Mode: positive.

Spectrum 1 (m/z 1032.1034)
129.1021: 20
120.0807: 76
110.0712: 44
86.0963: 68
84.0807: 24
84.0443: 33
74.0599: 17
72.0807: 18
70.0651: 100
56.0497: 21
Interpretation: Small ions: 129.1021 C6H13N2O+, 120.0807 C8H10N+, 110.0712 C5H8N3+, 86.0963 C5H12N+, 84.0807 C5H10N+, 84.0443 C4H6NO+, 74.0599 C3H8NO+, 72.0807 C4H10N+, 70.0651 C4H8N+, 56.0497 C3H6N+. Possible markers: 120.0807 (phenylalanine immonium), 110.0712 (histidine immonium), 86.0963 (leucine or isoleucine immonium). It comes off at 297 s.

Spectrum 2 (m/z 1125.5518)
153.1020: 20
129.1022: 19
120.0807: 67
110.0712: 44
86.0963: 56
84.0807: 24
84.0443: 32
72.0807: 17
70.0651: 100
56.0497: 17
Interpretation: Small ions: 153.1020 C8H13N2O+, 129.1022 C6H13N2O+, 120.0807 C8H10N+, 110.0712 C5H8N3+, 86.0963 C5H12N+, 84.0807 C5H10N+, 84.0443 C4H6NO+, 72.0807 C4H10N+, 70.0651 C4H8N+, 56.0497 C3H6N+. Possible markers: 120.0807 (phenylalanine immonium), 110.0712 (histidine immonium), 86.0963 (leucine or isoleucine immonium). It comes off at 298 s.

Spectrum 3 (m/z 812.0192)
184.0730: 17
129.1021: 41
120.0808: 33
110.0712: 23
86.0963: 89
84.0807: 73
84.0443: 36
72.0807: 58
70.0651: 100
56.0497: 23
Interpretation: Small ions: 129.1021 C6H13N2O+, 120.0808 C8H10N+, 110.0712 C5H8N3+, 86.0963 C5H12N+, 84.0807 C5H10N+, 84.0443 C4H6NO+, 72.0807 C4H10N+, 70.0651 C4H8N+, 56.0497 C3H6N+. Possible markers: 120.0808 (phenylalanine immonium), 110.0712 (histidine immonium), 84.0807 (lysine or pipecolate immonium). It comes off at 298 s.

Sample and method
Organism: Mus musculus
Mass spectrometer: Q Exactive
Run details: extract: 70% methanol; material: kidney; genotype: wild type
Study: BAAT knockout mouse metabolome
